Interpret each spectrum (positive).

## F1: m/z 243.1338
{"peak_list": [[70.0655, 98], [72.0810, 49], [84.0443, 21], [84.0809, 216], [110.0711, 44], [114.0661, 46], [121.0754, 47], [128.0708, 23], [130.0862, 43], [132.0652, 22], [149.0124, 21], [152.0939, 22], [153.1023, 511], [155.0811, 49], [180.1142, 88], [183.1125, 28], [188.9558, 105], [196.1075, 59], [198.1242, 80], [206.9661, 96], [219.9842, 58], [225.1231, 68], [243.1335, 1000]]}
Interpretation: Neutral losses: H2O to 225.1231. Composition C11H19N2O4+; not identified further. A better scan would help confirm this. Confidence 0.94. It comes off at 0.3 min.

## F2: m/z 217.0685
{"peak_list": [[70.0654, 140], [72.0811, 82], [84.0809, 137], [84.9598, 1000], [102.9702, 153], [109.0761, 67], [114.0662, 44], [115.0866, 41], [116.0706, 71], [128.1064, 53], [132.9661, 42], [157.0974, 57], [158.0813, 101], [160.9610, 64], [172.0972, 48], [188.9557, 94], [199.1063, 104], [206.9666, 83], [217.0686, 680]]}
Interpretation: Fragments with one fitting formula: 109.0761 C6H9N2+, 70.0654 C4H8N+. No formula scored well. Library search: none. It comes off at 0.3 min.

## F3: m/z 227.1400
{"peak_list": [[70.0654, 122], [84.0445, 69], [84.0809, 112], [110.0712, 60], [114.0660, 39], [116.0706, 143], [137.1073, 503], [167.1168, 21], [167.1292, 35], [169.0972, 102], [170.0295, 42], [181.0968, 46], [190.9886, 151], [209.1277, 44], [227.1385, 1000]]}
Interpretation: Likely formula C11H18N2O3 ([M+H]+, ion C11H19N2O3+). Confidence 0.73. It comes off at 0.3 min.

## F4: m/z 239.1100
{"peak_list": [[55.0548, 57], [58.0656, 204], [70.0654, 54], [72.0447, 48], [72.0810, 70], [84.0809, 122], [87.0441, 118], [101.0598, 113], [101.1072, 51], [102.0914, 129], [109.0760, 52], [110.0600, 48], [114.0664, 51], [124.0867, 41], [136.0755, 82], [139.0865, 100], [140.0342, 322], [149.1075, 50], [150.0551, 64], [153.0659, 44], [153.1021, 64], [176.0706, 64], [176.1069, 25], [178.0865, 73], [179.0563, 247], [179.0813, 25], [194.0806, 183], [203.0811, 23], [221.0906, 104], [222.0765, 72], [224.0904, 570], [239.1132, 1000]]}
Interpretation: Fragments with one fitting formula: 102.0914 C5H12NO+, 101.0598 C5H9O2+, 87.0441 C4H7O2+, 84.0809 C5H10N+, 58.0656 C3H8N+. Possible markers: 84.0809 (lysine or pipecolate immonium). No formula scored well. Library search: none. It comes off at 0.4 min.

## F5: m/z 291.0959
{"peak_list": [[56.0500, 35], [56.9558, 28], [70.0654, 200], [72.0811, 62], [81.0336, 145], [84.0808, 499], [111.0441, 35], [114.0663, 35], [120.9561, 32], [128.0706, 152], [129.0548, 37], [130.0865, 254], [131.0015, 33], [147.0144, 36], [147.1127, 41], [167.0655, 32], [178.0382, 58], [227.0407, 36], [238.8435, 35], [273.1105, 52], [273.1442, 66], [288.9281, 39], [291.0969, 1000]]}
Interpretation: Fragments with one fitting formula: 130.0865 C6H12NO2+, 128.0706 C6H10NO2+, 84.0808 C5H10N+, 81.0336 C5H5O+, 70.0654 C4H8N+. Possible markers: 84.0808 (lysine or pipecolate immonium), 70.0654 (proline immonium). Candidate ion formulas, none certain: C8H16N6O4P+, score 0.12. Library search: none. It comes off at 0.3 min.

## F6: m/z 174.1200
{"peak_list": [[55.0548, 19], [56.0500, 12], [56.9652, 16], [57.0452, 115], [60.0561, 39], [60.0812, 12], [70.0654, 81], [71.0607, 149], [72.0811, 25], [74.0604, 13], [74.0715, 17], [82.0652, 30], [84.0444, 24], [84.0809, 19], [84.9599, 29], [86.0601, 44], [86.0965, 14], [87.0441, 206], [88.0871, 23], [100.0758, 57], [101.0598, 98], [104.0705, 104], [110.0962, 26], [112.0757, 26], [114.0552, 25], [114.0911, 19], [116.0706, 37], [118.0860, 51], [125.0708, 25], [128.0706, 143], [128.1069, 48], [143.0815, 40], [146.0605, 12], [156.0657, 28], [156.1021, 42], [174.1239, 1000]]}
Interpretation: Fragments with one fitting formula: 60.0812 C3H10N+. No formula scored well. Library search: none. It comes off at 0.4 min.

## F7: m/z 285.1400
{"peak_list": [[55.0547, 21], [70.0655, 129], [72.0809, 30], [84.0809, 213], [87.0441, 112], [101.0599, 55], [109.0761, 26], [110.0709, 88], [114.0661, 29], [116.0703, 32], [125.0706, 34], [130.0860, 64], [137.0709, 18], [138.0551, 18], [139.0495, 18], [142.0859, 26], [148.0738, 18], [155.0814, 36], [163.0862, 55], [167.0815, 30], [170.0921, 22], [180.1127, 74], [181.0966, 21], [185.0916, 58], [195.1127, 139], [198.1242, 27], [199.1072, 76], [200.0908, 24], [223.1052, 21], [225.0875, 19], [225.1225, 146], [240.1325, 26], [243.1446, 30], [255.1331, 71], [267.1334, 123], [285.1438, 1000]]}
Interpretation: Fragments with one fitting formula: 130.0860 C6H12NO2+, 116.0703 C5H10NO2+, 84.0809 C5H10N+, 72.0809 C4H10N+, 70.0655 C4H8N+. Possible markers: 84.0809 (lysine or pipecolate immonium), 70.0655 (proline immonium). No formula scored well. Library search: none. It comes off at 0.3 min.

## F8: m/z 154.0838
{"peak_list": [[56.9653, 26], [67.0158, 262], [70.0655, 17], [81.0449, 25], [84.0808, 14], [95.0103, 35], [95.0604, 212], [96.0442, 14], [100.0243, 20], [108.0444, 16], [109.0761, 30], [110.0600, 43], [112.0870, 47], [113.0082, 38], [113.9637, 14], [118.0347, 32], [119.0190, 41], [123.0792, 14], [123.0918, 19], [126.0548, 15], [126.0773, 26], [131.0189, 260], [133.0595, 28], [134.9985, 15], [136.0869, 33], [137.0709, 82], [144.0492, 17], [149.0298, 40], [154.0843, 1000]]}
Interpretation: Neutral losses: C3H9N to 95.0103. Likely formula C6H13NO2 ([M+Na]+, ion C6H13NNaO2+). It comes off at 0.3 min.

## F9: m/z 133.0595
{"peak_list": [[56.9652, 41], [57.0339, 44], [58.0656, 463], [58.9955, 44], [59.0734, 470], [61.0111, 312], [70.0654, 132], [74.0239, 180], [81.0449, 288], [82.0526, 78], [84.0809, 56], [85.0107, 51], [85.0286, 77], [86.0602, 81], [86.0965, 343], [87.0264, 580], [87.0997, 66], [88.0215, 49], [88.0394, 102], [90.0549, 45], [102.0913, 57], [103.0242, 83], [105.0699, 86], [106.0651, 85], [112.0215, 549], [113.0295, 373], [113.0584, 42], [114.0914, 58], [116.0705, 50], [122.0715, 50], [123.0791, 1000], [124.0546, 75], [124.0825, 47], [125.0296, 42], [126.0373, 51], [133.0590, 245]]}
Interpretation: Neutral losses: CH3NO to 88.0394. Fragments with one fitting formula: 88.0394 C3H6NO2+, 81.0449 C4H5N2+, 74.0239 C2H4NO2+, 70.0654 C4H8N+, 58.0656 C3H8N+. No formula scored well. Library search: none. It comes off at 0.3 min.

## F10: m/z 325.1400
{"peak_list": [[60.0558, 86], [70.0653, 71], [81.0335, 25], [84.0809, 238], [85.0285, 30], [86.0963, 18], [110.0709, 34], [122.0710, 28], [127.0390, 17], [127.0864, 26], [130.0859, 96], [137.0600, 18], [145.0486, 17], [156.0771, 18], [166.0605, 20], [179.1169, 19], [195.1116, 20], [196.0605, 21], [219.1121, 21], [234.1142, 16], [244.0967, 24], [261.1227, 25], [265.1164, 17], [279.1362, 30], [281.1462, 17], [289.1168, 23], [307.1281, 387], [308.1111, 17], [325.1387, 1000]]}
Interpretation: Ion formula probably C15H21N2O6+. A better scan would help confirm this. Confidence 0.59. It comes off at 0.4 min.

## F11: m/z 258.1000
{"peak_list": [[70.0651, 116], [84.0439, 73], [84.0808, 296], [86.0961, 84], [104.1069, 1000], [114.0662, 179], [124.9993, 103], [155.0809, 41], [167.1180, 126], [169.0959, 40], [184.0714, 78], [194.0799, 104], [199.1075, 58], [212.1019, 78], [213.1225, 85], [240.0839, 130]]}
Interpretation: Fragments with one fitting formula: 167.1180 C9H15N2O+, 114.0662 C4H8N3O+, 104.1069 C5H14NO+, 84.0808 C5H10N+, 70.0651 C4H8N+. Possible markers: 104.1069 (choline), 84.0808 (lysine or pipecolate immonium). Candidate ion formulas, none certain: C11H17ClN3O2+, score 0.15; C8H20NO6S+, score 0.13. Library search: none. It comes off at 0.3 min.

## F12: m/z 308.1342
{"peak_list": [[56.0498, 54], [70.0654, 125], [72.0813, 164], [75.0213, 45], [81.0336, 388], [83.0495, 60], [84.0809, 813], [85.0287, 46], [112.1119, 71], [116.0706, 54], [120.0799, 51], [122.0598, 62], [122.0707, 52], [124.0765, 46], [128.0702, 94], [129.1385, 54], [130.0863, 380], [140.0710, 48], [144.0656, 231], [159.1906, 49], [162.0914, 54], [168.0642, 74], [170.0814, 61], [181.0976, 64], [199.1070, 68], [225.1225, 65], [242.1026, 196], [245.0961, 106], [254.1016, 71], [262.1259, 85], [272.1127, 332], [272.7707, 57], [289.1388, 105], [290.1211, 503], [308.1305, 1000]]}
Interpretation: Neutral losses: 2 H2O to 272.1127, C6H12O6 to 128.0702. Fragments with one fitting formula: 144.0656 C6H10NO3+, 130.0863 C6H12NO2+, 84.0809 C5H10N+, 81.0336 C5H5O+, 72.0813 C4H10N+. Possible markers: 84.0809 (lysine or pipecolate immonium). No formula scored well. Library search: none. It comes off at 0.3 min.

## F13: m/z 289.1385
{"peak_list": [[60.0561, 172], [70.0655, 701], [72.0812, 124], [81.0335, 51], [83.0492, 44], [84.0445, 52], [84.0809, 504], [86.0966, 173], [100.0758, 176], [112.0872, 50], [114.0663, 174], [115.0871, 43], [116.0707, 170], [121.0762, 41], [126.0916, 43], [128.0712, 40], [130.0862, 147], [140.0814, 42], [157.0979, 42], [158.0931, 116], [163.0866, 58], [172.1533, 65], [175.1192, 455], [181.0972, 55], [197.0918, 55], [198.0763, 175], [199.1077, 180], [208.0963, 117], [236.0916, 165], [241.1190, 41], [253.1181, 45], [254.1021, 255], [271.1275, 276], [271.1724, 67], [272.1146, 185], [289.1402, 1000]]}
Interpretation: Neutral losses: H2O to 271.1275, H2O + NH3 to 254.1021, C3H9NO2 to 198.0763. Ion formula probably C12H21N2O6+. Confidence 0.78. It comes off at 0.4 min.

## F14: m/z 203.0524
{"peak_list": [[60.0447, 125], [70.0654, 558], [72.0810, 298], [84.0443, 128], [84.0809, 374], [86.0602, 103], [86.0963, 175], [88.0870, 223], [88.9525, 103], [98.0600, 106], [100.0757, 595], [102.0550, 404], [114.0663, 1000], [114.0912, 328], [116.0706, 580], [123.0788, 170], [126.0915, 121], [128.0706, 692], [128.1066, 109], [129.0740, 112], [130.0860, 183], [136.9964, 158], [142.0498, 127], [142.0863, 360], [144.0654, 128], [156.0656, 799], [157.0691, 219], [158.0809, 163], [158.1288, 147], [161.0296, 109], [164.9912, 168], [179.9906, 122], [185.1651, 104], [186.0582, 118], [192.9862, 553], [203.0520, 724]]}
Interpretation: Fragments with one fitting formula: 98.0600 C5H8NO+, 84.0443 C4H6NO+, 60.0447 C2H6NO+. No formula scored well. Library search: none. It comes off at 0.3 min.

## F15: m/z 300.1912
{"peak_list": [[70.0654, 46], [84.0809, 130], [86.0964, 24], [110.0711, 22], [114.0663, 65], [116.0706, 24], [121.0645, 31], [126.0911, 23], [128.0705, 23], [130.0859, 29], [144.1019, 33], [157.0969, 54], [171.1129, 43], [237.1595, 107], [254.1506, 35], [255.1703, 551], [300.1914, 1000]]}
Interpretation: Neutral losses: CH3NO to 255.1703. Ion formula probably C14H26N3O4+. A better scan would help confirm this. Confidence 0.72. It comes off at 0.4 min.

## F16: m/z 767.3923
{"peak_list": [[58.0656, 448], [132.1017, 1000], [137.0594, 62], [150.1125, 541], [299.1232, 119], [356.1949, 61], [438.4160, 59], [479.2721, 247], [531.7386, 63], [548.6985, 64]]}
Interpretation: Fragments with one fitting formula: 150.1125 C6H16NO3+, 132.1017 C6H14NO2+, 58.0656 C3H8N+. No formula scored well. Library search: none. It comes off at 0.4 min.

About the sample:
Organism or sample type: Mus musculus
Mass spectrometer: Q Exactive
Preparation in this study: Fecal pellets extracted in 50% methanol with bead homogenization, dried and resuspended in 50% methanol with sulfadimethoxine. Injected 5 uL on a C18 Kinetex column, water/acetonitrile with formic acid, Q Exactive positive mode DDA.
Social defeat: SD
Time: day -1
Latitude and longitude as deposited: 40.10 N, 107.25 W
Method: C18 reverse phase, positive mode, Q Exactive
Treatment: vehicle (borate-buffered saline)
Setting: normal light:dark cycle
Strain: C57BL/6N
Material: feces
Project: ONR Primary - Stool
